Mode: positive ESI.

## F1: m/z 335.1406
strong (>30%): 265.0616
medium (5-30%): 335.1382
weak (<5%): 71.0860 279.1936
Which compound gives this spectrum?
Ion formula probably C19H24ClO3+. It comes off at 638 s.
Possible structures for C19H23ClO3 [M+H]+ (probability): CCCCCOc1cc(C)cc(Oc2cc(C)c(Cl)c(O)c2)c1 (in silico) (10%); none of these (90%)
Peak formulas, by exact mass: m/z 265.0616 C14H14ClO3+; m/z 335.1382 precursor

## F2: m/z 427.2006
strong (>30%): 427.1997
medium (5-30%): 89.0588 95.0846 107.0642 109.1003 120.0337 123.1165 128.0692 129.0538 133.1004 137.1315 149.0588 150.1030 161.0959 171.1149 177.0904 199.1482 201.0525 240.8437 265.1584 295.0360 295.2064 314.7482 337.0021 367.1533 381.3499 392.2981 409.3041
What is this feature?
Ion formula probably C23H33NaO4P+. Another ion of the same compound would help confirm this. It comes off at 639 s.

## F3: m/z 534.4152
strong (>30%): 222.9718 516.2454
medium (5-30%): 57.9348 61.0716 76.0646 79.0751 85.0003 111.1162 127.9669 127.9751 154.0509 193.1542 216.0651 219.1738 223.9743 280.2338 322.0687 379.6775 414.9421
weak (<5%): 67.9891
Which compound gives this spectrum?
Ion formula probably C32H56NO5+. Another ion of the same compound would help confirm this. It comes off at 652 s.

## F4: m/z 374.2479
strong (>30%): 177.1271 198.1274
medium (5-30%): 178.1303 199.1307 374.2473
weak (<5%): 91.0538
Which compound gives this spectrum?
Ion formula probably C26H32NO+. It comes off at 657 s.
Peak formulas, by exact mass: m/z 177.1271 C12H17O+; m/z 198.1274 C14H16N+; m/z 374.2473 precursor

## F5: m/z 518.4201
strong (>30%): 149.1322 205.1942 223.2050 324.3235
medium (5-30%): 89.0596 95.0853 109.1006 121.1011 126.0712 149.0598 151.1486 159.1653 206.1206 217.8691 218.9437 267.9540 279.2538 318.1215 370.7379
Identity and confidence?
Ion formula probably C32H56NO4+. It comes off at 667 s.
Peak formulas, by exact mass: m/z 95.0853 C7H11+; m/z 109.1006 C8H13+; m/z 121.1011 C9H13+; m/z 149.0598 C9H9O2+; m/z 149.1322 C11H17+; m/z 205.1942 C15H25+; m/z 223.2050 C15H27O+

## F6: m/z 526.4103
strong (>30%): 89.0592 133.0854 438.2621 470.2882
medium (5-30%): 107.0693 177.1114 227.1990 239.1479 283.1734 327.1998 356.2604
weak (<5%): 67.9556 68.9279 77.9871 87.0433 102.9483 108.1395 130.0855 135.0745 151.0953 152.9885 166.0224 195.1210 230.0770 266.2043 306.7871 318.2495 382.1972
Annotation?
Fragments with one fitting formula: 133.0854 C6H13O3+, 89.0592 C4H9O2+. Possible markers: 133.0854 (polyethylene glycol unit), 89.0592 (polyethylene glycol unit). Formula: undetermined. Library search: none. It comes off at 672 s.

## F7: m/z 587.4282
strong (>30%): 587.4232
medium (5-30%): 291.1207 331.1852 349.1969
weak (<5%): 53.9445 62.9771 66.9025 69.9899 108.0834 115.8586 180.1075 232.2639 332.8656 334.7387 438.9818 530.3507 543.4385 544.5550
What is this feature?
Ion formula probably C34H60NaO6+. It comes off at 730 s.

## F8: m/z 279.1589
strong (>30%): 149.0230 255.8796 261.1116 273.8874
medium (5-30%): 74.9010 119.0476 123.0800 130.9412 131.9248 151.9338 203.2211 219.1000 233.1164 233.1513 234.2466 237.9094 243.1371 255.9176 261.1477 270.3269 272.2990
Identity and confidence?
C16H23O4+; most likely C16H22O4 as [M+H]+. No structure assigned. It comes off at 850 s.

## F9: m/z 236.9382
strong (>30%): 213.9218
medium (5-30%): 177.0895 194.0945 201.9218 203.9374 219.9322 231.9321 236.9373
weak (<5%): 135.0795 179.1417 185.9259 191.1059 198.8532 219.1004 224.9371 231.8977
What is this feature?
Reads as inorganic or metal-containing ion. It comes off at 855 s.

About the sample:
Source given for the study: environmental samples
MS platform: LTQ Orbitrap Elite
Setting: pier ocean water
Method: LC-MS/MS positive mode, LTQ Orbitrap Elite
Material: seawater or river water
Latitude and longitude as deposited: 32.87 N, 117.26 W
Extract: PPL solid-phase extraction
Project: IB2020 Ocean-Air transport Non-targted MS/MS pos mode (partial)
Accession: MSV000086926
